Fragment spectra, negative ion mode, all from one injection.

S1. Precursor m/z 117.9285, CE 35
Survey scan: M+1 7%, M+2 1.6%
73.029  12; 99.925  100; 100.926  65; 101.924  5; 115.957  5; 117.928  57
Reads as inorganic or metal-containing ion. RT = 513 s

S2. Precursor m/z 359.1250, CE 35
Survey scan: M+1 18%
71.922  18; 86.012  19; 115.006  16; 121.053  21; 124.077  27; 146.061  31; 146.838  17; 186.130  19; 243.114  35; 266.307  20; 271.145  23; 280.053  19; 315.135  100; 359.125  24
Ion formula probably C18H19N2O6-. RT = 513 s.
Candidates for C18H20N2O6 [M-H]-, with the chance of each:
- O=C(O)C(NCCNC(C(=O)O)c1ccccc1O)c1ccc(O)cc1 (0.13)
- Cc1c(C)c(NC(=O)C=CC(=O)O)c(C)c(C)c1NC(=O)C=CC(=O)O (0.04)
- other (0.83)
Fragment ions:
- m/z 359.125 C18H19N2O6- (precursor)
- m/z 315.135 C17H19N2O4- (loss of CO2)
- m/z 271.145 C16H19N2O2- (loss of C2O4)
- m/z 243.114 C14H15N2O2- (loss of C4H4O4)
- m/z 146.061 C9H8NO-
- m/z 124.077 C7H10NO-
- m/z 121.053 C7H7NO-•

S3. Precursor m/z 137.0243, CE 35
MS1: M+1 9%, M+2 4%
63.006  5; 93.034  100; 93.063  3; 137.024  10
Likely formula C7H6O3 ([M-H]-, ion C7H5O3-). RT = 513 s.
Candidates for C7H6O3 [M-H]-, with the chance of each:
- Salicylic acid, O=C(O)c1ccccc1O (0.36)
- other (0.64)
Fragment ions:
- m/z 137.024 C7H5O3- (precursor)
- m/z 93.034 C6H5O- (loss of CO2)

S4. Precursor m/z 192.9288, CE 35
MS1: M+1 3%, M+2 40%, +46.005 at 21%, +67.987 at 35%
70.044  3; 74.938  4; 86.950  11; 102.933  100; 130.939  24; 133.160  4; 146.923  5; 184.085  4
Reads as inorganic or metal-containing ion. RT = 513 s

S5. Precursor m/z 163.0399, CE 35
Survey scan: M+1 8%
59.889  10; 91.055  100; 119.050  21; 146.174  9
Likely formula C9H8O3 ([M-H]-, ion C9H7O3-). RT = 514 s.
Candidates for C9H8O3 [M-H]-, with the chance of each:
- 4-oxatricyclo[5.2.1.02,6]dec-1-ene-3,5-dione, O=C1OC(=O)C2C1=C1CCC2C1 (0.13)
- 3-hydroxy-5-methyl-3H-2-benzofuran-1-one, Cc1ccc2c(c1)C(O)OC2=O (0.03)
- Phenylpyruvic acid, O=C(O)C(=O)Cc1ccccc1 (0.03)
- other (0.81)
Fragment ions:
- m/z 119.050 C8H7O- (loss of CO2)
- m/z 91.055 C7H7- (loss of C2O3)

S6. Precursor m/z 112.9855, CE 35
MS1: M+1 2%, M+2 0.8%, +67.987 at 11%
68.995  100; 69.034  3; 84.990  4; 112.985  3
Likely Trifluoroacetic acid, O=C(O)C(F)(F)F (C2HF3O2, [M-H]-). Likely class: Carboxylic acids and derivatives. RT = 514 s.
Candidates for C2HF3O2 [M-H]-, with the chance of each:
- Trifluoroacetic acid, O=C(O)C(F)(F)F (0.81)
- other (0.19)
Fragment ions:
- m/z 112.985 C2F3O2- (precursor)
- m/z 84.990 CF3O- (loss of CO)
- m/z 68.995 CF3- (loss of CO2)

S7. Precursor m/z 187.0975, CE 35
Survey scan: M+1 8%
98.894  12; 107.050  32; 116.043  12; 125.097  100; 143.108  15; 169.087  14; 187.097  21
Likely Azelaic acid, O=C(O)CCCCCCCC(=O)O (C9H16O4, [M-H]-). Likely class: Fatty Acyls. RT = 514 s.
Candidates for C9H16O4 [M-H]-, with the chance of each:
- Azelaic acid, O=C(O)CCCCCCCC(=O)O (0.85)
- other (0.15)
Fragment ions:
- m/z 187.097 C9H15O4- (precursor)
- m/z 169.087 C9H13O3- (loss of H2O)
- m/z 143.108 C8H15O2- (loss of CO2)
- m/z 125.097 C8H13O- (loss of CH2O3)
- m/z 107.050 C7H7O- (loss of C2H8O3)

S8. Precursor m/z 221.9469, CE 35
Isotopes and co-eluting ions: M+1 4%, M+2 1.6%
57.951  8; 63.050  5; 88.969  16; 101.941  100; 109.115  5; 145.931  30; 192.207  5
Reads as inorganic or metal-containing ion. RT = 515 s

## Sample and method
Organism: Homo sapiens
MS platform: Thermo Fusion Tribrid Orbitrap
This injection: material: colon biopsy; treatment: none (non-IBD control); clinical group: non-IBD control; factor: Control; sample source: Biopsy; chromatography: Reversed phase; ACQUITY UPLC CSH C18 (100 x 1 mm, 1.7 um)
Project: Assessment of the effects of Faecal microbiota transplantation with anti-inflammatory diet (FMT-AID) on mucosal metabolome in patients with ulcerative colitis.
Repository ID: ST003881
